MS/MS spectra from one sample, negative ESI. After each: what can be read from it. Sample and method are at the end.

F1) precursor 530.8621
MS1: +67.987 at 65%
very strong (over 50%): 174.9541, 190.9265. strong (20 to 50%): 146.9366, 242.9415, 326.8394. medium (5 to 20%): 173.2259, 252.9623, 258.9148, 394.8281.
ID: Likely inorganic or metal-containing ion. tR 430 s. CE 25.

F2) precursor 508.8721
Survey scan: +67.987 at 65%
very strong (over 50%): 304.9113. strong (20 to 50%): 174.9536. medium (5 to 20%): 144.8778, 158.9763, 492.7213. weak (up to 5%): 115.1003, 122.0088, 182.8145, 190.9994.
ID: Likely inorganic or metal-containing ion. tR 433 s. CE 25.

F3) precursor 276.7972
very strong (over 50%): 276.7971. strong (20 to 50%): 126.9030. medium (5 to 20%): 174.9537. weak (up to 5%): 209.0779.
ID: Likely inorganic or metal-containing ion. A better scan would help confirm this. tR 429 s. CE 25.

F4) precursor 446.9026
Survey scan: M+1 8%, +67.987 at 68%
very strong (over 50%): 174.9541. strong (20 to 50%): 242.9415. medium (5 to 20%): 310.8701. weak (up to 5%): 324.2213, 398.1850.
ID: Likely inorganic or metal-containing ion. tR 434 s. CE 25.

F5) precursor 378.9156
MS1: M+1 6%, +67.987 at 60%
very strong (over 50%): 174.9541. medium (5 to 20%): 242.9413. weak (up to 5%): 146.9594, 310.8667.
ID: Likely inorganic or metal-containing ion. tR 429 s. CE 25.

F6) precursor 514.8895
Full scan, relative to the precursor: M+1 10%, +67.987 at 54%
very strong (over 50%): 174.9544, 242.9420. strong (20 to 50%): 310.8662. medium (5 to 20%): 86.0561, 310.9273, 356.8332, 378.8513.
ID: Likely inorganic or metal-containing ion. tR 434 s. CE 25.

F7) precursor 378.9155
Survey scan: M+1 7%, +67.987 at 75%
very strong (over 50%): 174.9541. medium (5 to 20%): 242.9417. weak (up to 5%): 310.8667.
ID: Likely inorganic or metal-containing ion. tR 436 s. CE 25.

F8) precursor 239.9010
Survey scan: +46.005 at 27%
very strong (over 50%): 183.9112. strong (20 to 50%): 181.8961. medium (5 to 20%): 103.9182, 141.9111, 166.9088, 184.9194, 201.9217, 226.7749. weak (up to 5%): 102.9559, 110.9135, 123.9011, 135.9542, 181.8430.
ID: Likely inorganic or metal-containing ion. tR 436 s. CE 25.

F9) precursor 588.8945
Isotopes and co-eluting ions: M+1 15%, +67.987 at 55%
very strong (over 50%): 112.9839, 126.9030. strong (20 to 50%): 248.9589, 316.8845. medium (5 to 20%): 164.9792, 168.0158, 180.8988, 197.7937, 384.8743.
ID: Likely inorganic or metal-containing ion. tR 431 s. CE 25.

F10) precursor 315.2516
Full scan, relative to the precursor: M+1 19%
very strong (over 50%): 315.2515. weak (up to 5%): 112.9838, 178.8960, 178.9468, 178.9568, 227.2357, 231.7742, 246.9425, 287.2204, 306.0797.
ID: Ion formula C18H35O4-; adduct and structure open. A better scan would help confirm this. tR 434 s. CE 25.

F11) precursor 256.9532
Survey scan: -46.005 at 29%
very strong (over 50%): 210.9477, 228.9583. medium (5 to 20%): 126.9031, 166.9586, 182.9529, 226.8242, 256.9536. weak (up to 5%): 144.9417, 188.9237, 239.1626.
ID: Likely inorganic or metal-containing ion. tR 431 s. CE 25.

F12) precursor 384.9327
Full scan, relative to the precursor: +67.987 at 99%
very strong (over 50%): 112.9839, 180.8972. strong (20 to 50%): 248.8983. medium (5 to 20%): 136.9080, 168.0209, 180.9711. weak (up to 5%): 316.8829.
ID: Likely inorganic or metal-containing ion. tR 434 s. CE 25.

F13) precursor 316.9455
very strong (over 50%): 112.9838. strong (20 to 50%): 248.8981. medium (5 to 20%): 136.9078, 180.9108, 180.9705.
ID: Likely inorganic or metal-containing ion. The spectrum may be mixed. tR 431 s. CE 25.

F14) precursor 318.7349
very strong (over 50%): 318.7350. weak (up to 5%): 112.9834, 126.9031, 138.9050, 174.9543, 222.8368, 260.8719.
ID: Likely inorganic or metal-containing ion. tR 432 s. CE 25.

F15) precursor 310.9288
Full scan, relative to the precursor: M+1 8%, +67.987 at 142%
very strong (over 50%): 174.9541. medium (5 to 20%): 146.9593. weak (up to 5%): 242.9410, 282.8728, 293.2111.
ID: Likely inorganic or metal-containing ion. tR 432 s. CE 25.

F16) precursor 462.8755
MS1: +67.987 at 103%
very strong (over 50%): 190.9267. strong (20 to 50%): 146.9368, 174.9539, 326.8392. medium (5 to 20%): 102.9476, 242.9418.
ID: Likely inorganic or metal-containing ion. tR 431 s. CE 25.

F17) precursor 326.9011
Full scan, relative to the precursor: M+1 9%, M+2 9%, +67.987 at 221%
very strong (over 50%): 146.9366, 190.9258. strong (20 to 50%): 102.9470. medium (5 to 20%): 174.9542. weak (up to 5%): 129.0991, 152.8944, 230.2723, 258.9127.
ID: Likely inorganic or metal-containing ion. tR 430 s. CE 25.

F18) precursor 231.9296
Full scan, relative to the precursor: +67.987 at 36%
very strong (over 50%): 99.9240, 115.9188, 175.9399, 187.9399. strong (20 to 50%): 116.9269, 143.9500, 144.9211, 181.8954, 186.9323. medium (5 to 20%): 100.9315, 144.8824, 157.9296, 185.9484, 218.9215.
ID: Likely inorganic or metal-containing ion. tR 430 s. CE 25.

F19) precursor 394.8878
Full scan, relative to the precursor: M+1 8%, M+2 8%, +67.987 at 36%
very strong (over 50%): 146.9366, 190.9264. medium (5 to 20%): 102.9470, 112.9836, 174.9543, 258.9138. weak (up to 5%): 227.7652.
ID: Likely inorganic or metal-containing ion. tR 434 s. CE 25.

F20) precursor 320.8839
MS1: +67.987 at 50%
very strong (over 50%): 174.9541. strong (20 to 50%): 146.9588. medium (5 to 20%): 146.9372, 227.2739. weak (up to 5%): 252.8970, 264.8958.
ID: Likely inorganic or metal-containing ion. tR 433 s. CE 25.

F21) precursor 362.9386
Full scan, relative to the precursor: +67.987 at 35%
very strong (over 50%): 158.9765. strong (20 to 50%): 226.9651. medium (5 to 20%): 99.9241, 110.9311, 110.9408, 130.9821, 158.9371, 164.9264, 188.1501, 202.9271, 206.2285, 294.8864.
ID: Likely inorganic or metal-containing ion. tR 433 s. CE 25.

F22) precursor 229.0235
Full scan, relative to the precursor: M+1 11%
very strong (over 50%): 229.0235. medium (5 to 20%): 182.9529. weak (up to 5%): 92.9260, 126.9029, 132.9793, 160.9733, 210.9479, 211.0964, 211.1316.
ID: Likely inorganic or metal-containing ion. tR 432 s. CE 25.

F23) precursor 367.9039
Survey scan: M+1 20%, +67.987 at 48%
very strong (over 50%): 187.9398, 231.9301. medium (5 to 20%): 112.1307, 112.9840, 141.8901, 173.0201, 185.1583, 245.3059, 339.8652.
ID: Likely inorganic or metal-containing ion. tR 433 s. CE 25.

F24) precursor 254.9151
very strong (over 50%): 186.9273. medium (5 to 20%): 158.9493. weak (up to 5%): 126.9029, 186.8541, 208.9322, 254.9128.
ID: Likely inorganic or metal-containing ion. The spectrum may be mixed. tR 430 s. CE 25.

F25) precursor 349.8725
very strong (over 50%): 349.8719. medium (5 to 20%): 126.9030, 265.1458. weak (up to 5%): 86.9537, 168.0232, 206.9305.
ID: Likely inorganic or metal-containing ion. tR 435 s. CE 25.

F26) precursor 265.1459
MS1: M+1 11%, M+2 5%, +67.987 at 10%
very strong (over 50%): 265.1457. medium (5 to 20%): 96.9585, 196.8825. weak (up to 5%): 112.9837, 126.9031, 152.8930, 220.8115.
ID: Likely inorganic or metal-containing ion. tR 435 s. CE 25.

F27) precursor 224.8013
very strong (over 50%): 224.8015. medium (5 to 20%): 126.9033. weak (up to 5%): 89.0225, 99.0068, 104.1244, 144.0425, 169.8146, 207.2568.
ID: Likely inorganic or metal-containing ion. A better scan would help confirm this. tR 436 s. CE 25.

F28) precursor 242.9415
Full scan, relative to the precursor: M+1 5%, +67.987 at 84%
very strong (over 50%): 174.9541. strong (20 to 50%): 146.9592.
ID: Likely inorganic or metal-containing ion. A better scan would help confirm this. tR 430 s. CE 25.

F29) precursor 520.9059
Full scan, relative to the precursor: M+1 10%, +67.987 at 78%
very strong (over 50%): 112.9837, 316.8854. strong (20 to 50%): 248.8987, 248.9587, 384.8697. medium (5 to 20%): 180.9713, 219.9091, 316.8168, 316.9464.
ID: Likely inorganic or metal-containing ion. tR 435 s. CE 25.

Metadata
Sample origin: Mus musculus
MS platform: Thermo Q Exactive Plus Orbitrap
Treatment: normal diet
Method: negative mode, reversed phase C18
Time: 16 weeks
Material: liver
Genotype: LBP overexpression knock-in (LBP KI/KI)
Run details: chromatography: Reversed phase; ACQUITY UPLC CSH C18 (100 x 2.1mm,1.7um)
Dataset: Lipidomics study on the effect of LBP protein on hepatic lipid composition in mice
